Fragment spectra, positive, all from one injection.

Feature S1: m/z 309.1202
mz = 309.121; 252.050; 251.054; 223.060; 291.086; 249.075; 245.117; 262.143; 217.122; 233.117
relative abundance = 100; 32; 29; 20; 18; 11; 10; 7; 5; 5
ann = C16H18N2NaO3+ precursor; C12H9N2NaO3+•; C13H10NNaO3+•; C12H10NNaO2+•; -; C14H12NNaO2+•; C15H17O3+ (loss of CHN2Na); -; C14H17O2+ (loss of C2HN2NaO); C14H17O3+ (loss of C2HN2Na)
Assignment: Ion formula probably C16H18N2NaO3+. Estimated probability 0.57. tR 3.3 min.

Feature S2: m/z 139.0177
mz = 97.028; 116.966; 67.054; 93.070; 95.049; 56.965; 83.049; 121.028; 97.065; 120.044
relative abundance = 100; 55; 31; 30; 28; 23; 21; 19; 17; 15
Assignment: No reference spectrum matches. Formula: undetermined. tR 3.3 min.

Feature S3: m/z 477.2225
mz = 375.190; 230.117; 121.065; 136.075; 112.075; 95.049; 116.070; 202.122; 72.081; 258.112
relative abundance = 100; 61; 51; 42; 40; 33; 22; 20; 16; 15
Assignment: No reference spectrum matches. Ranked ion formulas (unconfirmed): C24H33N2O8+ (score 0.21, explains 96%). Small ions: 136.075 C8H10NO+, 121.065 C8H9O+, 116.070 C5H10NO2+, 112.075 C6H10NO+, 95.049 C6H7O+, 72.081 C4H10N+. tR 3.3 min.

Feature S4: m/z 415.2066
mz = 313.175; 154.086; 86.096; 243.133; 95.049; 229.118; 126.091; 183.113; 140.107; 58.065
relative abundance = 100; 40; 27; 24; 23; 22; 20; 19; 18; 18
ann = C15H25N2O5+; C8H12NO2+; C5H12N+; C11H19N2O4+; C6H7O+; C10H17N2O4+; C7H12NO+; C9H15N2O2+; C8H14NO+; C3H8N+
Assignment: Likely formula C19H30N2O8 ([M+H]+, ion C19H31N2O8+). Estimated probability 0.76. tR 3.3 min.

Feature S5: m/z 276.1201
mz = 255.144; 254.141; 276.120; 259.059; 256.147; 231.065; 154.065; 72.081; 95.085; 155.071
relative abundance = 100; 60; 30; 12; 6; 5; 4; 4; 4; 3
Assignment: Ion formula probably C13H19NNaO4+. This scan alone may not settle the call. Some main peaks are unassigned, so the spectrum may be mixed. tR 3.4 min.

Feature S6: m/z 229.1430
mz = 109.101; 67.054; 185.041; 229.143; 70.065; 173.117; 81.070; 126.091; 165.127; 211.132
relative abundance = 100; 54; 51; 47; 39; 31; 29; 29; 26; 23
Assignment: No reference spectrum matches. Formula: undetermined. Neutral losses: H2O to 211.132, CH2O2 + H2O to 165.127. Small ions: 173.117 C9H17O3+, 165.127 C11H17O+, 109.101 C8H13+, 81.070 C6H9+, 70.065 C4H8N+, 67.054 C5H7+. tR 3.4 min.

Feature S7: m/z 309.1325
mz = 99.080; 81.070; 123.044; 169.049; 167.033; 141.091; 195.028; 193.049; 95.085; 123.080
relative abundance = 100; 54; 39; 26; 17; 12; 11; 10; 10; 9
ann = C6H11O+; C6H9+; C7H7O2+; C8H9O4+; C8H7O4+; C8H13O2+; C9H7O5+; C10H9O4+; C7H11+; C8H11O+
Assignment: Tentatively 11-Hydroxycurvularin, CC1CCCC(O)CC(=O)c2c(O)cc(O)cc2CC(=O)O1 (C16H20O6, [M+H]+). Estimated probability 0.68. tR 3.4 min.
Possible structures for C16H20O6 [M+H]+ (probability): 0.68 11-Hydroxycurvularin, CC1CCCC(O)CC(=O)c2c(O)cc(O)cc2CC(=O)O1 | 0.09 Curvulone C, CC1CCCC(CC(=O)c2c(O)cc(O)cc2CC(=O)O)O1 | 0.04 Sumalactone D, CC(O)C1CCCCC(=O)c2c(O)cc(O)cc2CC(=O)O1 | 0.19 not listed

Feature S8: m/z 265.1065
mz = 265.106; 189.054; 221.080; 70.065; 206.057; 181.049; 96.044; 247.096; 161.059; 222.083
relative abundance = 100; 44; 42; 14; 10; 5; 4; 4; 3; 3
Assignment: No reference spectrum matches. Formula: undetermined. Small ions: 96.044 C5H6NO+, 70.065 C4H8N+. tR 3.4 min.

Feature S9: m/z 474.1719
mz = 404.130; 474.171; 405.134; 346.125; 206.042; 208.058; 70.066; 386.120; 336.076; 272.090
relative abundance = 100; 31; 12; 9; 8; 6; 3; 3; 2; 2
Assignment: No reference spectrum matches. Formula: undetermined. tR 3.4 min.

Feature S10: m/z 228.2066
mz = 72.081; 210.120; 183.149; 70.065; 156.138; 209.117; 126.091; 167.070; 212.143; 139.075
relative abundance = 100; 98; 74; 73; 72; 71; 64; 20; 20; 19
ann = C4H10N+; -; C10H19N2O+ (loss of C2H7N); C4H8N+; C9H18NO+ (loss of C3H8N2); -; C7H12NO+; -; -; -
Assignment: The ion is C12H26N3O+. This scan alone may not settle the call. Estimated probability 0.94. tR 3.6 min.

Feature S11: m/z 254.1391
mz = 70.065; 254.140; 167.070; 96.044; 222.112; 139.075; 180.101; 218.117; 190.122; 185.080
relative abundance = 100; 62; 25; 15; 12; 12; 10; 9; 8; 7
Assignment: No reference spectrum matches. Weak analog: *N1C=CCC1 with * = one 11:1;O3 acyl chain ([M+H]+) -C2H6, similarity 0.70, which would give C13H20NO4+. Formula: undetermined. Neutral losses: CH4O to 222.112. Small ions: 167.070 C9H11O3+, 139.075 C8H11O2+, 96.044 C5H6NO+, 70.065 C4H8N+. tR 3.6 min.

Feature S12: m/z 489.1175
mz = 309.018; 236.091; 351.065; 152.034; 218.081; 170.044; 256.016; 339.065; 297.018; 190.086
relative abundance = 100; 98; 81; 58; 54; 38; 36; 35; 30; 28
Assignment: Probably not a sample metabolite as such: calcium adduct ion, CaC15H31NO12S+. Estimated probability 0.53. tR 3.6 min.

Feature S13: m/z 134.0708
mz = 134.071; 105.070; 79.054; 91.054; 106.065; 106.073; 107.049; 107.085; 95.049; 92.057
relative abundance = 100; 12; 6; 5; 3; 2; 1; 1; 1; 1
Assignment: Likely formula C7H7N3 ([M+H]+, ion C7H8N3+). tR 3.6 min.

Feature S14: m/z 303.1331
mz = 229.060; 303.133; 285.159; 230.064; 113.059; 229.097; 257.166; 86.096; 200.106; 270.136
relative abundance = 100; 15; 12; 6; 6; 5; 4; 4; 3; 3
ann = C12H9N2O3+ (loss of C4H10O); C16H19N2O4+ precursor; -; -; C6H9O2+; C13H13N2O2+ (loss of C3H6O2); -; -; -; -
Assignment: Ion formula probably C16H19N2O4+. Estimated probability 0.60. tR 3.6 min.

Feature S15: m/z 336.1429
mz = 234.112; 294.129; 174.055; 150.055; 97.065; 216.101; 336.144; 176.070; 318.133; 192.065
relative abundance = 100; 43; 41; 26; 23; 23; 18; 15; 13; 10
ann = C13H16NO3+; -; C10H8NO2+; C8H8NO2+; C6H9O+; C13H14NO2+; C17H22NO6+ precursor; C10H10NO2+; C17H20NO5+ (loss of H2O); C10H10NO3+
Assignment: Ion formula probably C17H22NO6+. Estimated probability 0.82. tR 3.7 min.

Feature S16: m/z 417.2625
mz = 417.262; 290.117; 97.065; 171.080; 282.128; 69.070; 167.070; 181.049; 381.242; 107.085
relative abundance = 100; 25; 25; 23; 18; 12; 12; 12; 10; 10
ann = C25H37O5+ precursor; -; C6H9O+; C12H11O+; -; C5H9+; C9H11O3+; C9H9O4+; C25H33O3+ (loss of 2 H2O); C8H11+
Assignment: Ion formula probably C25H37O5+. Estimated probability 0.86. tR 3.7 min.
Possible structures for C25H36O5 [M+H]+ (probability): 0.26 manoalide, CC(=CCCC1=CCC(C2=CC(=O)OC2O)OC1O)CCC1=C(C)CCCC1(C)C | 0.03 CCC(=O)OC1CC2C3CCC4=CC(=O)CCC4(C)C3CCC2(C)C1OC(=O)CC | 0.03 CCCC(=O)OCC(=O)C1(O)CCC2C3CCC4=CC(=O)CCC4(C)C3CCC21C | 0.68 not listed

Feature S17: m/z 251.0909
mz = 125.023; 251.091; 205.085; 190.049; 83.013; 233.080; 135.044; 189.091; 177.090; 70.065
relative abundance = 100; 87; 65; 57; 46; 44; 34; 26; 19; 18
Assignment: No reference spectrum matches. Formula: undetermined. Neutral losses: H2O to 233.080, CH2O2 to 205.085, C2H2O3 to 177.090. Small ions: 125.023 C6H5O3+, 83.013 C4H3O2+, 70.065 C4H8N+. tR 3.7 min.

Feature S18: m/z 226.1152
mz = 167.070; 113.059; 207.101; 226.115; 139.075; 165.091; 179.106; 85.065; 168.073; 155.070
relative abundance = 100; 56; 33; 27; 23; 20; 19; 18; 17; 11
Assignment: Ion formula probably C12H17O4+. What was isolated is the M+1 isotope of that ion. Estimated probability 0.52. tR 3.7 min.

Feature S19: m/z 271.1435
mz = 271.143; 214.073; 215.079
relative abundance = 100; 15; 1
ann = C16H19N2O2+ precursor; C12H10N2O2+•; -
Assignment: Ion formula probably C16H19N2O2+. Estimated probability 0.79. tR 3.7 min.
Possible structures for C16H18N2O2 [M+H]+ (probability): 0.45 Quinolactacin A, CCC(C)C1N=C(O)c2c1n(C)c1ccccc1c2=O | 0.23 Quinocitrinine B, CCC(C)C1NC(=O)c2cc3ccc(=O)cc-3n(C)c21 | 0.03 Quinolactacin E, CC(C)CC1NC(=O)c2c1n(C)c1ccccc1c2=O | 0.29 not listed

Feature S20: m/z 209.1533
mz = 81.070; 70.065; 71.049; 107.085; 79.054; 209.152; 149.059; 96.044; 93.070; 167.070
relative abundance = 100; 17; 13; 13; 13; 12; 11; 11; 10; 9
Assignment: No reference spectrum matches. Formula: undetermined. Small ions: 107.085 C8H11+, 93.070 C7H9+, 81.070 C6H9+, 79.054 C6H7+, 71.049 C4H7O+. tR 3.7 min.

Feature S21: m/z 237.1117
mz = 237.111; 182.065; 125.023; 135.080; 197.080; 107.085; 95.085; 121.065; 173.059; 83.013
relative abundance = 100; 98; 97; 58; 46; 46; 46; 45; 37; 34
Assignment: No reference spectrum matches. Formula: undetermined. Small ions: 135.080 C9H11O+, 125.023 C6H5O3+, 121.065 C8H9O+, 107.085 C8H11+, 95.085 C7H11+, 83.013 C4H3O2+. tR 3.7 min.

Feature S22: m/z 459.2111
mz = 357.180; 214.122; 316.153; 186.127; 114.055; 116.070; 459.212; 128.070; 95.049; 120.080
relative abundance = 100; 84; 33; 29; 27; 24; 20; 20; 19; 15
ann = C20H25N2O4+; C14H16NO+; C18H22NO4+; C13H16N+; C5H8NO2+; C5H10NO2+; C24H31N2O7+ precursor; C6H10NO2+; C6H7O+; C8H10N+
Assignment: Likely formula C24H30N2O7 ([M+H]+, ion C24H31N2O7+). Estimated probability 0.77. tR 3.7 min.

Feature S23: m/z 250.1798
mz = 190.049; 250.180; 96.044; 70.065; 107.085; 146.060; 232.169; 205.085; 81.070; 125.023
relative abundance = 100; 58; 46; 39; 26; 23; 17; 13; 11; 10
ann = -; C15H24NO2+ precursor; C5H6NO+; C4H8N+; C8H11+; -; C15H22NO+ (loss of H2O); -; C6H9+; -
Assignment: Likely formula C15H23NO2 ([M+H]+, ion C15H24NO2+). Estimated probability 0.86. tR 3.7 min.
Possible structures for C15H23NO2 [M+H]+ (probability): 0.47 1-(2,3-dihydro-1H-pyrrol-1-yl)-2-methyldec-8-ene-1,3-dione, CC=CCCCCC(=O)C(C)C(=O)N1C=CCC1 | 0.53 not listed

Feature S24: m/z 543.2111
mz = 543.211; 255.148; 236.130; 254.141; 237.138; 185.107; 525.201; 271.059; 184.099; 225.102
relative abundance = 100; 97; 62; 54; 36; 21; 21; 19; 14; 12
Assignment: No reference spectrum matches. Ranked ion formulas (unconfirmed): C31H31N2O7+ (score 0.77, explains 96%). The first would be C31H30N2O7 as [M+H]+. Under C31H31N2O7+: main product ions: 525.201 C31H29N2O6+, 271.059 C15H11O5+, 255.148 C16H19N2O+, 237.138 C16H17N2+, 225.102 C14H13N2O+, 185.107 C12H13N2+. Neutral losses: H2O to 525.201. tR 3.7 min.

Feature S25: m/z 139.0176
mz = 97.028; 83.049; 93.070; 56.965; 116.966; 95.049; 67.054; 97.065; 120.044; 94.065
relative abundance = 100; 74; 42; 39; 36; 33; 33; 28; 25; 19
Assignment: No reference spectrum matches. Formula: undetermined. tR 3.8 min.

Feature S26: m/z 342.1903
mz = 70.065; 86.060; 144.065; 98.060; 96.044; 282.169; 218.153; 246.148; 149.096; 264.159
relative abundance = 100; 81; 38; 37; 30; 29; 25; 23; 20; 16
ann = C4H8N+; C4H8NO+; C6H10NO3+; C5H8NO+; C5H6NO+; C15H24NO4+ (loss of C2H4O2); C14H20NO+; C15H20NO2+ (loss of C2H8O4); C10H13O+; C15H22NO3+ (loss of C2H6O3)
Assignment: Likely formula C17H27NO6 ([M+H]+, ion C17H28NO6+). Estimated probability 0.85. tR 3.8 min.

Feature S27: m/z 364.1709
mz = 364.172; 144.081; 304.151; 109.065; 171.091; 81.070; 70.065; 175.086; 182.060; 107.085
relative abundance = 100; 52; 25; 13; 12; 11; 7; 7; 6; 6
ann = C17H27NNaO6+ precursor; C10H10N+; C15H23NNaO4+ (loss of C2H4O2); C7H9O+; -; C6H9+; C4H8N+; -; C12H8NO+; C8H11+
Assignment: Ion formula probably C17H27NNaO6+. This ion alone may not settle the call. Estimated probability 0.59. tR 3.8 min.

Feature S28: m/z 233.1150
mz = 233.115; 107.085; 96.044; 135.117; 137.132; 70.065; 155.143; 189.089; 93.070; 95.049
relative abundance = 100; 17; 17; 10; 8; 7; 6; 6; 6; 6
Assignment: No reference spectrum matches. Formula: undetermined. Small ions: 137.132 C10H17+, 135.117 C10H15+, 107.085 C8H11+, 96.044 C5H6NO+, 95.049 C6H7O+, 93.070 C7H9+, 70.065 C4H8N+. tR 3.8 min.

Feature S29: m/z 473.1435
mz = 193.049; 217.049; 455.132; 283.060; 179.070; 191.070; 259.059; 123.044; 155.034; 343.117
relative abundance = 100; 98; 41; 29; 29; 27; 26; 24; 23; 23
ann = C10H9O4+; C12H9O4+; C24H23O9+ (loss of H2O); C16H11O5+; C10H11O3+; C11H11O3+; C14H11O5+; C7H7O2+; C7H7O4+; C19H19O6+
Assignment: Likely formula C24H24O10 ([M+H]+, ion C24H25O10+). Estimated probability 0.82. tR 3.8 min.

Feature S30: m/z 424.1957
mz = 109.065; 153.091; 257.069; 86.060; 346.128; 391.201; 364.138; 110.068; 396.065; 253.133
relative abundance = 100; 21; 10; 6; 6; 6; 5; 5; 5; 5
ann = C7H9O+; C9H13O2+; -; C4H8NO+; C18H20NO6+ (loss of C3H10O2); -; C18H22NO7+ (loss of C3H8O); -; -; -
Assignment: Ion formula probably C21H30NO8+. Estimated probability 0.63. tR 3.8 min.

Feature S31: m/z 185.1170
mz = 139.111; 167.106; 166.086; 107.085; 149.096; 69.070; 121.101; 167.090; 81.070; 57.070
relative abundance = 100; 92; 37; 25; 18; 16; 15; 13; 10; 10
ann = C9H15O+ (loss of CH2O2); C10H15O2+ (loss of H2O); -; C8H11+ (loss of C2H6O3); C10H13O+ (loss of 2 H2O); C5H9+; C9H13+ (loss of CH2O2 + H2O); -; C6H9+; C4H9+
Assignment: Likely formula C10H16O3 ([M+H]+, ion C10H17O3+). Estimated probability 0.78. tR 3.8 min.

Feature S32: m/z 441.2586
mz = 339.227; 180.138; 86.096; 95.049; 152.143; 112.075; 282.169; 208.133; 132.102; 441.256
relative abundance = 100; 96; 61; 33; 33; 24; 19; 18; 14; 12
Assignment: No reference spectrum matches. Ranked ion formulas (unconfirmed): C22H37N2O7+ (score 0.64, explains 93%). Under C22H37N2O7+: fragment formulas: 339.227 C18H31N2O4+, 282.169 C15H24NO4+, 208.133 C12H18NO2+, 180.138 C11H18NO+, 152.143 C10H18N+, 132.102 C6H14NO2+, 112.075 C6H10NO+, 95.049 C6H7O+, 86.096 C5H12N+. tR 3.8 min.

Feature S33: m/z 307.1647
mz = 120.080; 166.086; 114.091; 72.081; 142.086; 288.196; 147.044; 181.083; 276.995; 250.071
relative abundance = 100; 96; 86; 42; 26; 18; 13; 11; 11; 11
ann = C8H10N+; C9H12NO2+; C6H12NO+; C4H10N+; C7H12NO2+; -; C9H7O2+; -; -; -
Assignment: Tentatively Acetyl-valyl-phenylalanine, CC(=O)NC(C(=O)NC(Cc1ccccc1)C(=O)O)C(C)C or a related isomer (C16H22N2O4, [M+H]+). Likely class: Carboxylic acids and derivatives. Estimated probability 0.53. tR 3.8 min.
Possible structures for C16H22N2O4 [M+H]+ (probability): 0.53 Acetyl-valyl-phenylalanine, CC(=O)NC(C(=O)NC(Cc1ccccc1)C(=O)O)C(C)C | 0.47 not listed

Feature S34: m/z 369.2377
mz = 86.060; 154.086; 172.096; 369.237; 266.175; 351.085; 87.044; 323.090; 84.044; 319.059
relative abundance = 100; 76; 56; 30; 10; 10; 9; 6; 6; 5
ann = C4H8NO+; C8H12NO2+; C8H14NO3+; C19H33N2O5+ precursor; C15H24NO3+; -; C4H7O2+; -; C4H6NO+; -
Assignment: Ion formula probably C19H33N2O5+. Estimated probability 0.67. tR 3.8 min.

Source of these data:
Organism listed for the study: Alternaria
MS platform: Q Exactive
Study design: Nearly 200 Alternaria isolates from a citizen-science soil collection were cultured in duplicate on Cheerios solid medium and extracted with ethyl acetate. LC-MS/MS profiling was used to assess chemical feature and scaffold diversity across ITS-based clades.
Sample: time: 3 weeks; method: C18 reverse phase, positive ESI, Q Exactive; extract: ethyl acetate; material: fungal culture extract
Data set: Chemical and Genetic Fungal Diversity
